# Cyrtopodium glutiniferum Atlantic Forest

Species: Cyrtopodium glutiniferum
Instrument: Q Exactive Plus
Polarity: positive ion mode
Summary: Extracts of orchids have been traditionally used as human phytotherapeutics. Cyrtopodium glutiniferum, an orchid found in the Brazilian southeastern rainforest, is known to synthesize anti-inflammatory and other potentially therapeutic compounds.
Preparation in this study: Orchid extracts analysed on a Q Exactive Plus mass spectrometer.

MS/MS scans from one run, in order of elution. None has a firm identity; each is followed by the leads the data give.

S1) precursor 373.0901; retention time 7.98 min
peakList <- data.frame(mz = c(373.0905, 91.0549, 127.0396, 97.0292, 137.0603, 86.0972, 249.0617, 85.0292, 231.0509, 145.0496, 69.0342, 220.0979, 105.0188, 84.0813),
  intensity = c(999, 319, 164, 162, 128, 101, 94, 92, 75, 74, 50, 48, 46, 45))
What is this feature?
By mass alone: 127.0396 C6H7O3+, 105.0188 C3H5O4+, 97.0292 C5H5O2+, 91.0549 C7H7+, 86.0972 C5H12N+, 85.0292 C4H5O2+, 84.0813 C5H10N+, 69.0342 C4H5O+. Possible markers: 91.0549 (benzyl or tropylium), 86.0972 (leucine or isoleucine immonium).

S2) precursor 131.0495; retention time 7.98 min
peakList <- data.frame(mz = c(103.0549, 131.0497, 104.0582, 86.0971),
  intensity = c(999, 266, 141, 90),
  ion = c("C8H7+ (CO lost)", "precursor", NA, NA))
Identity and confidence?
Ion formula C9H7O+; adduct and structure open. This scan alone may not settle the call.

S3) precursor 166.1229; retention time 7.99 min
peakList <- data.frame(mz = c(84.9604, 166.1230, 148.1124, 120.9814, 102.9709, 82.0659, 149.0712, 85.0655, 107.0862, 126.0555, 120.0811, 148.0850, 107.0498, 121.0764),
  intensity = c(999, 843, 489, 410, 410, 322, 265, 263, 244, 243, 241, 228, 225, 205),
  ion = c(NA, "precursor", "C10H14N+ (H2O lost)", NA, NA, "C5H8N+ (C5H8O lost)", NA, "C5H9O+ (C5H7N lost)", "C8H11+ (C2H5NO lost)", NA, "C8H10N+ (C2H6O lost)", NA, "C7H7O+ (C3H9N lost)", NA))
What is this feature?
Ion formula C10H16NO+; adduct and structure open.

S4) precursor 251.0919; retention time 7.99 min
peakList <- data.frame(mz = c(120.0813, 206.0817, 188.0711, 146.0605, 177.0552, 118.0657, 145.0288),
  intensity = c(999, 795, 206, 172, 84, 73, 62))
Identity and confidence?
By mass alone: 146.0605 C9H8NO+, 120.0813 C8H10N+, 118.0657 C8H8N+. Possible markers: 120.0813 (phenylalanine immonium).

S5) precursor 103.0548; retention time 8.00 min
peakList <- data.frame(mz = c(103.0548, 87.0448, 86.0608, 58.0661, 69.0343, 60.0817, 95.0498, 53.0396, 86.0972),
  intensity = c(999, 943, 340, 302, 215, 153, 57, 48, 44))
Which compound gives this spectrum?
Ion formula C8H7+; adduct and structure open. May be an in-source fragment. Some main peaks are unassigned, so the spectrum may be mixed.

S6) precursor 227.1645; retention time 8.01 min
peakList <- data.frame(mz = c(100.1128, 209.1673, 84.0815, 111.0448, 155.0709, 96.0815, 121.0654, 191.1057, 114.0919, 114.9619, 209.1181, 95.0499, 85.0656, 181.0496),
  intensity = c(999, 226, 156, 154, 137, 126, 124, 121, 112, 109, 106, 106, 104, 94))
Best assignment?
By mass alone: 155.0709 C8H11O3+, 111.0448 C6H7O2+, 95.0499 C6H7O+, 85.0656 C5H9O+.

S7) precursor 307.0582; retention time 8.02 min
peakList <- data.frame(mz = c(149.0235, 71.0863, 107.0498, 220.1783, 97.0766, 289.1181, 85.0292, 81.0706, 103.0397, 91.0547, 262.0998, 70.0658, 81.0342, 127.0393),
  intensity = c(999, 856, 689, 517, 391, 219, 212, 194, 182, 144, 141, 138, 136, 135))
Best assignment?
By mass alone: 127.0393 C6H7O3+, 107.0498 C7H7O+, 103.0397 C4H7O3+, 97.0766 C5H9N2+, 91.0547 C7H7+, 85.0292 C4H5O2+, 81.0706 C6H9+, 81.0342 C5H5O+, 71.0863 C5H11+, 70.0658 C4H8N+.

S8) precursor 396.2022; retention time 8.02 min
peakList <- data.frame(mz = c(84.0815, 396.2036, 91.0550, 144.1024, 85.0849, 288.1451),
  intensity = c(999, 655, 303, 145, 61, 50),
  ion = c("C5H10N+", "precursor", "C7H7+", "C7H14NO2+", NA, "C13H22NO6+"))
Which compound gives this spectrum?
Ion formula probably C20H30NO7+.
